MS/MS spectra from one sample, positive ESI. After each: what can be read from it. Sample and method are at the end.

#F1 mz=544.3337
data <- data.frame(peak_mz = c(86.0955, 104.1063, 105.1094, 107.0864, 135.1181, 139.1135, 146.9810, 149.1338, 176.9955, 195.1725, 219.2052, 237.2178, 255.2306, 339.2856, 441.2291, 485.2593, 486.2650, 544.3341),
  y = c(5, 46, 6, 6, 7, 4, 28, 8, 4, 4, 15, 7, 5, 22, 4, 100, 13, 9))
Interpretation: Likely formula C26H52NO7P ([M+Na]+, ion C26H52NNaO7P+). Class: Glycerophospholipids. Confidence 0.92. RT = 6.8 min.
Peak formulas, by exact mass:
m/z 86.0955 C5H12N+
m/z 104.1063 C5H14NO+
m/z 107.0864 C8H11+
m/z 135.1181 C10H15+
m/z 146.9810 C2H5NaO4P+
m/z 149.1338 C11H17+
m/z 237.2178 C14H30NaO+
m/z 255.2306 C16H31O2+
m/z 485.2593 C23H43NaO7P+ loss of C3H9N
m/z 544.3341 C26H52NNaO7P+ (precursor)

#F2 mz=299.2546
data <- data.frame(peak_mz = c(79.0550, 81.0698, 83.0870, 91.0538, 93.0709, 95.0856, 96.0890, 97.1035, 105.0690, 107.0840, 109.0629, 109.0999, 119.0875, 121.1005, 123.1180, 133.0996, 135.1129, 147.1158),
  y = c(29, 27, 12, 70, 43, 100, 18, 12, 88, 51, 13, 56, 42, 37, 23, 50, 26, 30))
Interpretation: Formula candidates: C18H35O3+ (score 0.69, explains 77%). Assuming C18H35O3+: assigned ions: 147.1158 C11H15+, 133.0996 C10H13+, 123.1180 C9H15+, 121.1005 C9H13+, 109.0999 C8H13+, 107.0840 C8H11+, 105.0690 C8H9+, 95.0856 C7H11+, 93.0709 C7H9+, 91.0538 C7H7+, 83.0870 C6H11+, 81.0698 C6H9+, 79.0550 C6H7+. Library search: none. RT = 6.9 min

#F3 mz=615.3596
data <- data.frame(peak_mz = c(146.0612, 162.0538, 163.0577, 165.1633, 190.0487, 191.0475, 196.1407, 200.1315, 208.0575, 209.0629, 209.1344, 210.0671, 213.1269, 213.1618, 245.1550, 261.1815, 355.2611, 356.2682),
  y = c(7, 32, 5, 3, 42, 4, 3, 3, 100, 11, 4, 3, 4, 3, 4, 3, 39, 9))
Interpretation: Best ion formula, uncertain: C34H51N2O8+. Class: Steroids and steroid derivatives. Confidence 0.65. RT = 6.1 min.
Peak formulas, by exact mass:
m/z 146.0612 C9H8NO+
m/z 162.0538 C9H8NO2+
m/z 190.0487 C10H8NO3+

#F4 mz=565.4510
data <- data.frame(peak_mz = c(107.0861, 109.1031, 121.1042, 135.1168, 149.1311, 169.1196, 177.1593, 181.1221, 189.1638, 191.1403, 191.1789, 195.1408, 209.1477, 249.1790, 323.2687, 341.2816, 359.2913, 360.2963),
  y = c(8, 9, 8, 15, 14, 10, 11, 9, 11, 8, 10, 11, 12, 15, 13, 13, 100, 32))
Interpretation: Low-mass fragments fit 135.1168 C10H15+, 107.0861 C8H11+. No confident formula. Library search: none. RT = 7.2 min

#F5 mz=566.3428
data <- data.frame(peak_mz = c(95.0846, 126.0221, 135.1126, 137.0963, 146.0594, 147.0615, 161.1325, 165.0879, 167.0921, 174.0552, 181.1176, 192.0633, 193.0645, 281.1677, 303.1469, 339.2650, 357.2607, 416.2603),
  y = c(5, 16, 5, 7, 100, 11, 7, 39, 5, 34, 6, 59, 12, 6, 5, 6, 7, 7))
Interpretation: Likely formula C34H47NO6 ([M+H]+, ion C34H48NO6+). A better scan would help confirm this. Confidence 0.84. RT = 7.1 min.
Peak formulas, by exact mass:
m/z 95.0846 C7H11+
m/z 137.0963 C9H13O+
m/z 146.0594 C9H8NO+
m/z 161.1325 C12H17+
m/z 174.0552 C10H8NO2+
m/z 339.2650 C24H35O+
m/z 416.2603 C28H34NO2+ loss of C6H14O4
Structure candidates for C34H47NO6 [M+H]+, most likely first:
CC(CCC(=O)O)C1CCC2C3C(O)CC4CC(OC(=O)CC5C(=O)Nc6ccccc65)CCC4(C)C3CCC12C (in silico) 14%
CC(CCC(=O)O)C1CCC2C3CC(O)C4CC(OC(=O)CC5C(=O)Nc6ccccc65)CCC4(C)C3CCC12C (in silico) 4%
other 82%

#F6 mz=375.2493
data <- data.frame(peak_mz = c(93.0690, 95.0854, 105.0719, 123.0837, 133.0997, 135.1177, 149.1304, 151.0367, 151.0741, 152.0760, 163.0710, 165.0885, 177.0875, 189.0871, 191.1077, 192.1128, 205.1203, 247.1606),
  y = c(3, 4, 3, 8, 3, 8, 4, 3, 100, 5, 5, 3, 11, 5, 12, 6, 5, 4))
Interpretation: Tentatively CC(=CCCC1(C)CCc2cc(O)c(C)c(C)c2O1)CCCC(C)C(=O)O (C23H34O4, [M+H]+). Confidence 0.56. RT = 6.9 min.
Peak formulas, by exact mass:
m/z 135.1177 C10H15+
m/z 151.0741 C9H11O2+
m/z 191.1077 C12H15O2+ loss of C11H20O2
m/z 205.1203 C13H17O2+ loss of C10H18O2
Structure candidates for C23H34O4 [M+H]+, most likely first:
CC(=CCCC1(C)CCc2cc(O)c(C)c(C)c2O1)CCCC(C)C(=O)O 56%
other 44%

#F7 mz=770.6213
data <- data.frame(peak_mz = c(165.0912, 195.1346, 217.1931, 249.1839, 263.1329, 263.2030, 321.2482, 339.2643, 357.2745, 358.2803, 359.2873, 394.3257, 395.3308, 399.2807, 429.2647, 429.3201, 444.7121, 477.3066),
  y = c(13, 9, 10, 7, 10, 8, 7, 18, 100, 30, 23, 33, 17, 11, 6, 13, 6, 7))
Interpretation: Composition C48H84NO6+; not identified further. This ion alone may not settle the call. Much of the strong signal is not assigned to this ion. RT = 7.2 min

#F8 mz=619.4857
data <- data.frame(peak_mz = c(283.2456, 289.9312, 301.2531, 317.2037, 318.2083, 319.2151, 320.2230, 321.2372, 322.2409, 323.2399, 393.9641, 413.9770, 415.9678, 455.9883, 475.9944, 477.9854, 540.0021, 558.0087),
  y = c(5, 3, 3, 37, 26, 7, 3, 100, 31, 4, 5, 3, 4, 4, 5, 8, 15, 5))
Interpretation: Composition C36H68NaO6+; not identified further. Much of the strong signal is not assigned to this ion. RT = 6.9 min

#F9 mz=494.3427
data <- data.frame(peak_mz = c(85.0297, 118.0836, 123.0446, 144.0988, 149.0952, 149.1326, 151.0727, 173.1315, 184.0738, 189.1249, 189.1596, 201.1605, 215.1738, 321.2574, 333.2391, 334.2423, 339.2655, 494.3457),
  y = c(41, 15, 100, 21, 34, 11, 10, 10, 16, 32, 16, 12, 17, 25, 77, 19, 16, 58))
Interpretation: Best ion formula, uncertain: C28H48NO6+. A better scan would help confirm this. Confidence 0.73. RT = 6.1 min.
Peak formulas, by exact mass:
m/z 85.0297 C4H5O2+
m/z 123.0446 C7H7O2+
m/z 149.0952 C10H13O+
m/z 149.1326 C11H17+
m/z 173.1315 C13H17+
m/z 184.0738 C12H10NO+
m/z 333.2391 C21H33O3+ loss of C7H15NO3
m/z 494.3457 C28H48NO6+ (precursor)

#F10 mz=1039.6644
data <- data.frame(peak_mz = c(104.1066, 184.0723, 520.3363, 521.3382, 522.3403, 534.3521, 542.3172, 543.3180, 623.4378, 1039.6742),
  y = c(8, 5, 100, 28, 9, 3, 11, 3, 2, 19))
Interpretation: Best ion formula, uncertain: C52H101N2O14P2+. A better scan would help confirm this. Much of the strong signal is not assigned to this ion. RT = 6.4 min

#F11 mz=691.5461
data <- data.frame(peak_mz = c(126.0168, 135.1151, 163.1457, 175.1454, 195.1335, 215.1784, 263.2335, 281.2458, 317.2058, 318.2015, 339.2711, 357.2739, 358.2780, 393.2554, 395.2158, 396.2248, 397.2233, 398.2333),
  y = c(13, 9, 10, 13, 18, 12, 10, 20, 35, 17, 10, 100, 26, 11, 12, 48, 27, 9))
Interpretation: No confident formula. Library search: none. RT = 6.9 min

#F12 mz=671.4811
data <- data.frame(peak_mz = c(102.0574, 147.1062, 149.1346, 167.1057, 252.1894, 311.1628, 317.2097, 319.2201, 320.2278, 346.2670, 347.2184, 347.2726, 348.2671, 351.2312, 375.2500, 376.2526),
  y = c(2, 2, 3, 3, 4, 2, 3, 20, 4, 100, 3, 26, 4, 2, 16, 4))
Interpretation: Best ion formula, uncertain: C39H68NaO7+. RT = 7.3 min

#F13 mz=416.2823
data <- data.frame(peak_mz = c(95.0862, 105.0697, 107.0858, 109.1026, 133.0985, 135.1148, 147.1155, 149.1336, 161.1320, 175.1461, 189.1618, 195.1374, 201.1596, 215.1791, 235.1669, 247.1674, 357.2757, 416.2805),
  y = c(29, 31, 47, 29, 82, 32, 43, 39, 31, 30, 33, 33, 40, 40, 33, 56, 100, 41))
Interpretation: Low-mass fragments fit 149.1336 C11H17+, 109.1026 C8H13+, 107.0858 C8H11+, 95.0862 C7H11+. No confident formula. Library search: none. RT = 6.2 min

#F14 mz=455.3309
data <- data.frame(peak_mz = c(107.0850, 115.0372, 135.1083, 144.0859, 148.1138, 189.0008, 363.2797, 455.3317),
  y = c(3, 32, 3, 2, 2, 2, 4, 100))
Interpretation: Best ion formula, uncertain: C24H48NaO6+. Confidence 0.72. RT = 7.4 min.
Peak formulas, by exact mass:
m/z 107.0850 C8H11+
m/z 455.3317 C24H48NaO6+ (precursor)

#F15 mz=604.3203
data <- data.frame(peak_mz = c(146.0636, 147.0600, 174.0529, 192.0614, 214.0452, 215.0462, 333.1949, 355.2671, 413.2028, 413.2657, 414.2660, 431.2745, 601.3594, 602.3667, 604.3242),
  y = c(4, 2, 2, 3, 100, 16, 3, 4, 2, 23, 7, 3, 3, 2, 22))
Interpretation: Best ion formula, uncertain: C34H47NNaO7+. Confidence 0.64. RT = 6.3 min.
Peak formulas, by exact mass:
m/z 414.2660 C25H36NO4+ loss of C9H11NaO3
m/z 604.3242 C34H47NNaO7+ (precursor)
Structure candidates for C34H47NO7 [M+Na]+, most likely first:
CC(CCC(=O)O)C1CCC2C3C(O)CC4CC(OC(=O)CC5C(=O)Nc6ccccc65)CCC4(C)C3CC(O)C12C (in silico) 23%
other 77%

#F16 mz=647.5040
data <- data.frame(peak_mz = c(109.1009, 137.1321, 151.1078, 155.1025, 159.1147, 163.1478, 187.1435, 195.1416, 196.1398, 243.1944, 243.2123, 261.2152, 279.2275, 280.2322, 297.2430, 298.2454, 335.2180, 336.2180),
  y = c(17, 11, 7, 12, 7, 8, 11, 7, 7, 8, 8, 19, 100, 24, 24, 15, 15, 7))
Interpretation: Best ion formula, uncertain: C36H71O9+. A better scan would help confirm this. Much of the strong signal is not assigned to this ion. RT = 6.2 min

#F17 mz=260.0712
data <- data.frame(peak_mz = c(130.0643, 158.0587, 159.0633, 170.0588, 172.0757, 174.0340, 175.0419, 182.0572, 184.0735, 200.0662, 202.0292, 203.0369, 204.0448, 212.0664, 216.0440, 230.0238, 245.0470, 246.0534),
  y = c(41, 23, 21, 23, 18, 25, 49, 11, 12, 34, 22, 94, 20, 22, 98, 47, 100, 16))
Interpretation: Formula candidates: C17H10NO2+ (score 0.14, explains 77%); C14H11FNO3+ (score 0.11, explains 77%). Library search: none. RT = 6.2 min

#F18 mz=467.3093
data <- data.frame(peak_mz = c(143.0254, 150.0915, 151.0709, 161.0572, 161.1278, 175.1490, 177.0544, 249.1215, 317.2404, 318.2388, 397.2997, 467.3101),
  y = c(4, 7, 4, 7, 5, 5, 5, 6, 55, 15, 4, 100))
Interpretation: Composition C28H44NaO4+; not identified further. This ion alone may not settle the call. RT = 7.3 min

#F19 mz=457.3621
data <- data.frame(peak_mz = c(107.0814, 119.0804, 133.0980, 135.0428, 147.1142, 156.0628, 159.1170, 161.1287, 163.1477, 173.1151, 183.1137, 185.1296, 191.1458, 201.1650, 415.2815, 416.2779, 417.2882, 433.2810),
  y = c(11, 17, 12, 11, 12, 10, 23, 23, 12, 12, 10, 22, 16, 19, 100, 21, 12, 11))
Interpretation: Low-mass fragments fit 159.1170 C12H15+, 119.0804 C4H11N2O2+. No confident formula. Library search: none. RT = 6.2 min

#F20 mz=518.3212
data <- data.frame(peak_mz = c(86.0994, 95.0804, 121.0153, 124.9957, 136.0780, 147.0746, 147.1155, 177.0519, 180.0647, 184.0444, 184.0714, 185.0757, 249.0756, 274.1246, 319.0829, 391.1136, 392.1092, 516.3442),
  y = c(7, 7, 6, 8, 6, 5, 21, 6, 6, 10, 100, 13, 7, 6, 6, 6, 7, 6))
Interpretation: Likely formula C26H48NO7P ([M+H]+, ion C26H49NO7P+). Class: Glycerophospholipids. Confidence 0.72. RT = 6.1 min.
Peak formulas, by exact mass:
m/z 147.1155 C11H15+
m/z 180.0647 C9H10NO3+
m/z 184.0714 C5H15NO4P+

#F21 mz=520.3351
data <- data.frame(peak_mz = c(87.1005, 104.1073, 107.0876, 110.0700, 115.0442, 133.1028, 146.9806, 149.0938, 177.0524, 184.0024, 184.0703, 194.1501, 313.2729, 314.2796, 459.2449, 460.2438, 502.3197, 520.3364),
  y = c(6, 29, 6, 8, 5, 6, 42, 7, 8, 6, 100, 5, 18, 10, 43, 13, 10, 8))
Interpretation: Composition C26H51NO7P+; not identified further. RT = 6.7 min

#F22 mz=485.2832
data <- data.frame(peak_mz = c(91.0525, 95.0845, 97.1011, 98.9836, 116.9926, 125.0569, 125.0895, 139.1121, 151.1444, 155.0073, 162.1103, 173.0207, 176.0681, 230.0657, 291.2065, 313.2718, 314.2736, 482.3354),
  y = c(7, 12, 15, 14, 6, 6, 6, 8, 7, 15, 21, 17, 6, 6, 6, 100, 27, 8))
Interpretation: Probably LPG 16:0, C22H45O9P, as [M+H]+. Confidence 0.76. RT = 6.5 min.
Peak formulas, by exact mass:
m/z 91.0525 C7H7+
m/z 95.0845 C7H11+
m/z 97.1011 C7H13+
m/z 98.9836 H4O4P+
m/z 139.1121 C9H15O+
m/z 173.0207 C3H10O6P+
m/z 291.2065 C15H32O3P+ loss of C7H14O6
m/z 313.2718 C19H37O3+ loss of C3H9O6P

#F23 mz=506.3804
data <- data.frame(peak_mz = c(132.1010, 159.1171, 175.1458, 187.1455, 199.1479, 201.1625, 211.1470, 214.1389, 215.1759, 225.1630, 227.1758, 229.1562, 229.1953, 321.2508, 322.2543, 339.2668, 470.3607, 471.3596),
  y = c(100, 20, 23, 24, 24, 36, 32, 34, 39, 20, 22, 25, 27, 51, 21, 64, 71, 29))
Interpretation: Likely leucinodeoxycholic acid, CC(C)CC(NC(=O)CCC(C)C1CCC2C3CCC4CC(O)CCC4(C)C3CC(O)C12C)C(=O)O or a close isomer (C30H51NO5, [M+H]+). Class: Steroids and steroid derivatives. Confidence 0.74. RT = 6.4 min.
Peak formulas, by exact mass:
m/z 132.1010 C6H14NO2+
m/z 159.1171 C12H15+
m/z 199.1479 C15H19+
m/z 201.1625 C15H21+
m/z 211.1470 C16H19+
m/z 225.1630 C17H21+
m/z 229.1562 C16H21O+
m/z 229.1953 C17H25+
m/z 470.3607 C30H48NO3+ loss of 2 H2O
Structure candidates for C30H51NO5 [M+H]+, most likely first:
leucinodeoxycholic acid, CC(C)CC(NC(=O)CCC(C)C1CCC2C3CCC4CC(O)CCC4(C)C3CC(O)C12C)C(=O)O 74%
Ile-DCA, CCC(C)C(NC(=O)CCC(C)C1CCC2C3CCC4CC(O)CCC4(C)C3CC(O)C12C)C(=O)O 3%
other 23%

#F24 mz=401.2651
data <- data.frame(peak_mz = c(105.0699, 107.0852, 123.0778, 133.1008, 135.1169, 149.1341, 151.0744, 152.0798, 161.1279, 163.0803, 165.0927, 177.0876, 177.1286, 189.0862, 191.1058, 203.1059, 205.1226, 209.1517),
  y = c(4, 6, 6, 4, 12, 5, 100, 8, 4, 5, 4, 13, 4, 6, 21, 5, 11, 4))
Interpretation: Tentatively 11'-carboxy-gamma-tocotrienol, CC(=CCCC1(C)CCc2cc(O)c(C)c(C)c2O1)CCC=C(C)CCC(=O)O (C25H36O4, [M+H]+). Class: Prenol lipids. Confidence 0.55. RT = 7.3 min.
Peak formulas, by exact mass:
m/z 107.0852 C8H11+
m/z 133.1008 C10H13+
m/z 135.1169 C10H15+
m/z 151.0744 C9H11O2+
m/z 177.1286 C12H17O+
m/z 191.1058 C12H15O2+
m/z 203.1059 C13H15O2+ loss of C12H22O2
m/z 205.1226 C13H17O2+ loss of C12H20O2
Structure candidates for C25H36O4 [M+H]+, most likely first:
11'-carboxy-gamma-tocotrienol, CC(=CCCC1(C)CCc2cc(O)c(C)c(C)c2O1)CCC=C(C)CCC(=O)O 55%
other 45%

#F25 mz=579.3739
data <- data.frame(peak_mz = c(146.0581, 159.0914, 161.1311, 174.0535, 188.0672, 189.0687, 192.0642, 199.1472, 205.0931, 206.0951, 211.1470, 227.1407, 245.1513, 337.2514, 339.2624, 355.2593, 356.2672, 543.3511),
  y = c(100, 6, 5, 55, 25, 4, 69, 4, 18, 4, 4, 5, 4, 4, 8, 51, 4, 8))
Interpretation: No confident formula. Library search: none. RT = 6.3 min

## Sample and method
Source: Mus musculus
Mass spectrometer: maXis
Preparation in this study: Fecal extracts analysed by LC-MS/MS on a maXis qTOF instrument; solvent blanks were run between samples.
Method: maXis qTOF, LC-MS/MS
Material: feces
Treatment: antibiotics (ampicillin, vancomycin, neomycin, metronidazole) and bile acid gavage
Time: before antibiotics
Study: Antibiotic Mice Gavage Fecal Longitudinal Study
